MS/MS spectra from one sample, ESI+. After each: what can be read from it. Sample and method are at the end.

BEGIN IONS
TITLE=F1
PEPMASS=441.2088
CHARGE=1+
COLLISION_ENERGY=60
69.0336 1 C4H5O+
79.0540 1 C6H7+
93.0699 1 C7H9+
166.8009 1
210.8947 1
246.0297 1
249.9338 1
351.1416 2 C16H24NaO7+ (C4H10O2 lost)
423.1595 1
441.2104 100 C20H34NaO9+ precursor
END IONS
Best ion formula, uncertain: C20H34NaO9+. Another ion of the same compound would help confirm this. Confidence 0.78. Retention 368 s.

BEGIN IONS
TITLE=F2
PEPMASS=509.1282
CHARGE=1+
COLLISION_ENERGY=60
69.0334 13 C4H5O+
79.0542 11 C6H7+
85.0283 17 C4H5O2+
91.0541 26 C7H7+
105.0697 14 C8H9+
137.0597 39 C8H9O2+
153.0177 16 C7H5O4+
161.0595 41 C10H9O2+
189.0911 18 C12H13O2+
347.0759 100 C17H15O8+
END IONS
Likely Syringetin-3-O-glucoside, COc1cc(-c2oc3cc(O)cc(O)c3c(=O)c2OC2OC(CO)C(O)C(O)C2O)cc(OC)c1O or a close isomer (C23H24O13, [M+H]+). Confidence 0.79. The spectrum may be mixed. Retention 368 s.
Chance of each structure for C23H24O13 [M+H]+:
- Syringetin-3-O-glucoside, COc1cc(-c2oc3cc(O)cc(O)c3c(=O)c2OC2OC(CO)C(O)C(O)C2O)cc(OC)c1O 79%
- other 21%

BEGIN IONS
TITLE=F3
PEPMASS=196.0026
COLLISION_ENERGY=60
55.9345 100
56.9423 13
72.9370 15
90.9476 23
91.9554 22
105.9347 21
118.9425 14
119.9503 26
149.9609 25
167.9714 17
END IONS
Likely inorganic or metal-containing ion. Confidence 0.80. Retention 367 s.

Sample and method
Sample origin: Quercus ilex
MS platform: Thermo Q Exactive Orbitrap
This injection: treatment: control (watered, not inoculated); method: positive mode; time: day 12; material: leaf; chromatography: Reversed phase; ACQUITY UPLC BEH C18 (100 x 2.1mm,1.7um)
Title: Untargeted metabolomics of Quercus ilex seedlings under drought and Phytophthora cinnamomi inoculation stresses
